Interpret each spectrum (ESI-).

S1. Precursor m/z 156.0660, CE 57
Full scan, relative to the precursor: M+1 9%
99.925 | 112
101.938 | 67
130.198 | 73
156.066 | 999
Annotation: Tentative composition C7H10NO3-. A better scan would help confirm this. RT 76 s.

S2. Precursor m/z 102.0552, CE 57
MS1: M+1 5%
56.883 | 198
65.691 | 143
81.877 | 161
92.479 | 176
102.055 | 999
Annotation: Tentative composition C4H8NO2-. Possibly formed in the source. RT 77 s.

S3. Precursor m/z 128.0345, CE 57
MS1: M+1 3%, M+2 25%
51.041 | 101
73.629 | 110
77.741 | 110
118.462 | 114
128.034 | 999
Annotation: Tentative composition C5H6NO3-. A better scan would help confirm this. RT 77 s.

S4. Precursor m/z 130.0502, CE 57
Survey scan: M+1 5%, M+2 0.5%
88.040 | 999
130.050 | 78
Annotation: Composition C5H8NO3-; not identified further. A better scan would help confirm this. RT 77 s.
Structure candidates for C5H9NO3 [M-H]-, most likely first: N-acetylalanine, CC(=O)NC(C)C(=O)O 19%; something else 81%
Fragment ions: 88.040 C3H6NO2- loss of C2H2O; 130.050 C5H8NO3- precursor

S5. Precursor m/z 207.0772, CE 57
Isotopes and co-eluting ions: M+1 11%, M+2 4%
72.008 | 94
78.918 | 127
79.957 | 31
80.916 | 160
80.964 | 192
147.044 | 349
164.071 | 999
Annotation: Likely N-carbamoylphenylalanine, NC(=O)NC(Cc1ccccc1)C(=O)O (C10H12N2O3, [M-H]-). Likely class: Carboxylic acids and derivatives. RT 78 s.
Structure candidates for C10H12N2O3 [M-H]-, most likely first: N-carbamoylphenylalanine, NC(=O)NC(Cc1ccccc1)C(=O)O 77%; something else 23%
Fragment ions: 72.008 C2H2NO2-; 147.044 C9H7O2- loss of CH4N2O; 164.071 C9H10NO2- loss of HNCO

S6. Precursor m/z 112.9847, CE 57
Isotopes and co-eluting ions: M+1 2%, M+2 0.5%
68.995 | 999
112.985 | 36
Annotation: Likely Trifluoroacetic acid, O=C(O)C(F)(F)F (C2HF3O2, [M-H]-). Likely class: Carboxylic acids and derivatives. A better scan would help confirm this. RT 78 s.
Structure candidates for C2HF3O2 [M-H]-, most likely first: Trifluoroacetic acid, O=C(O)C(F)(F)F 77%; something else 23%
Fragment ions: 68.995 CF3- loss of CO2; 112.985 C2F3O2- precursor

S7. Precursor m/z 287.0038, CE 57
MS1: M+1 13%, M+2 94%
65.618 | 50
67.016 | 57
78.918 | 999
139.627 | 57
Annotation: [M-H]- of C10H13BrN2O3; best candidate, uncertain: Propallylonal, C=C(Br)CC1(C(C)C)C(=O)NC(=O)NC1=O. A better scan would help confirm this. RT 78 s.
Structure candidates for C10H13BrN2O3 [M-H]-, most likely first: Propallylonal, C=C(Br)CC1(C(C)C)C(=O)NC(=O)NC1=O 63%; something else 37%
Fragment ions: 78.918 Br-

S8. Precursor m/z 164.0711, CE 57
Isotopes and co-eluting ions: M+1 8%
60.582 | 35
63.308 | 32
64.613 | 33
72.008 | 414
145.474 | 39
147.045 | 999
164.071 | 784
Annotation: C9H11NO2, seen as [M-H]-; assigned to Phenylalanine, NC(Cc1ccccc1)C(=O)O. Likely class: Carboxylic acids and derivatives. RT 80 s.
Structure candidates for C9H11NO2 [M-H]-, most likely first: Phenylalanine, NC(Cc1ccccc1)C(=O)O 97%; something else 3%
Fragment ions: 72.008 C2H2NO2- loss of C7H8; 147.045 C9H7O2- loss of NH3; 164.071 C9H10NO2- precursor

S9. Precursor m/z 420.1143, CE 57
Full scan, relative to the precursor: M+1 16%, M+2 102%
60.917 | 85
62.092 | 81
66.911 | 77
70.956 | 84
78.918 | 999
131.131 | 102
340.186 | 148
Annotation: Tentative composition C17H23BrN7O-. A better scan would help confirm this. RT 80 s.
Fragment ions: 78.918 Br-; 340.186 C17H22N7O- loss of HBr

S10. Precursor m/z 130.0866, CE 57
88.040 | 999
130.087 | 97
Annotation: C6H12NO2-; most likely C6H13NO2 as [M-H]-. No structure assigned. A better scan would help confirm this. The spectrum may be mixed. RT 81 s.
Fragment ions: 88.040 C3H6NO2- loss of C3H6; 130.087 C6H12NO2- precursor

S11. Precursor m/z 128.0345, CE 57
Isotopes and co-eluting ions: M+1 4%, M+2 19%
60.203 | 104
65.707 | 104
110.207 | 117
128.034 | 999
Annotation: Tentative composition C5H6NO3-. A better scan would help confirm this. RT 81 s.

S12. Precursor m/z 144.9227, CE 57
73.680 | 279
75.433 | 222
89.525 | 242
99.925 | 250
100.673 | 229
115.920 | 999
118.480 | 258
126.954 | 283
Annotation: Likely inorganic or metal-containing ion. A better scan would help confirm this. The spectrum may be mixed. RT 82 s.

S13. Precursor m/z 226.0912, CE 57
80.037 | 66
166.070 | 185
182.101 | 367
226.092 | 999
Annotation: Tentative composition C10H13N2O4-. What was isolated is the M+1 isotope of that ion. RT 82 s.

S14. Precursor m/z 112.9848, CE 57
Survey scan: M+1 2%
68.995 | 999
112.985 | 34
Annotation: Likely Trifluoroacetic acid, O=C(O)C(F)(F)F (C2HF3O2, [M-H]-). Likely class: Carboxylic acids and derivatives. A better scan would help confirm this. RT 82 s.
Structure candidates for C2HF3O2 [M-H]-, most likely first: Trifluoroacetic acid, O=C(O)C(F)(F)F 77%; something else 23%
Fragment ions: 68.995 CF3- loss of CO2; 112.985 C2F3O2- precursor

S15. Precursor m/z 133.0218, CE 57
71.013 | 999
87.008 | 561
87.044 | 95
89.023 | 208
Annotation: Formula: undetermined. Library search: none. The spectrum may be mixed. RT 82 s.

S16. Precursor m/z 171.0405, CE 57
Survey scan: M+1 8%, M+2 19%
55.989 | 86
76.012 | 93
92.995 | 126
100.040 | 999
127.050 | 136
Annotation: [M-H]- of C6H8N2O4; best candidate, uncertain: hydantoin-5-propionic acid, O=C(O)CCC1NC(=O)NC1=O. Likely class: Azolidines. RT 83 s.
Structure candidates for C6H8N2O4 [M-H]-, most likely first: hydantoin-5-propionic acid, O=C(O)CCC1NC(=O)NC1=O 68%; 2-[carboxymethyl(cyanomethyl)amino]acetic acid, N#CCN(CC(=O)O)CC(=O)O 3%; something else 29%
Fragment ions: 100.040 C4H6NO2- loss of C2HNO2; 127.050 C5H7N2O2- loss of CO2

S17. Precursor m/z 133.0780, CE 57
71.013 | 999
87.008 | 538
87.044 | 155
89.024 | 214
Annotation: Formula: undetermined. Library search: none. The spectrum may be mixed. RT 83 s.

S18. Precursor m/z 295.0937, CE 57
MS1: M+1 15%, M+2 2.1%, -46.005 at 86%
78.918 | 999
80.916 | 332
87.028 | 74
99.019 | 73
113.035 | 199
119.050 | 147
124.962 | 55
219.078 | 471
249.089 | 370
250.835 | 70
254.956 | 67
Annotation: Tentative composition C13H15N2O6-. RT 84 s.

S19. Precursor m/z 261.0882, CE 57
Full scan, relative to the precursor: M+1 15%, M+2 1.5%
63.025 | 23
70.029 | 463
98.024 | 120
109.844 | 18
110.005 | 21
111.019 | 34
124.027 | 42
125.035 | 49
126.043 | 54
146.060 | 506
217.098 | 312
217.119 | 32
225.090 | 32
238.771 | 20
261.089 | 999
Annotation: Tentatively O=C(O)CC1NC(=O)C(Cc2ccccc2)NC1=O or a related isomer (C13H14N2O4, [M-H]-). Likely class: Carboxylic acids and derivatives. RT 84 s.
Structure candidates for C13H14N2O4 [M-H]-, most likely first: O=C(O)CC1NC(=O)C(Cc2ccccc2)NC1=O 67%; 6-amino-3-benzyl-1,4-oxazocane-2,5,8-trione, NC1CC(=O)OC(=O)C(Cc2ccccc2)NC1=O 5%; something else 28%
Fragment ions: 70.029 C3H4NO-; 98.024 C4H4NO2-; 111.019 C4H3N2O2-; 125.035 C5H5N2O2-; 126.043 C5H6N2O2-•; 146.060 C9H8NO-; 217.098 C12H13N2O2- loss of CO2; 261.089 C13H13N2O4- precursor

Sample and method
Mass spectrometer: Thermo Q Exactive HF hybrid Orbitrap
Preparation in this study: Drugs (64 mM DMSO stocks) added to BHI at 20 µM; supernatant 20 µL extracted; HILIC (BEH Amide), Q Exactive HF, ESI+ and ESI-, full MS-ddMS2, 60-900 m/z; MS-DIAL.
Run type: pooled QC
Sample: sample source: bacterial growth media; material: Media; factor: Pool
Data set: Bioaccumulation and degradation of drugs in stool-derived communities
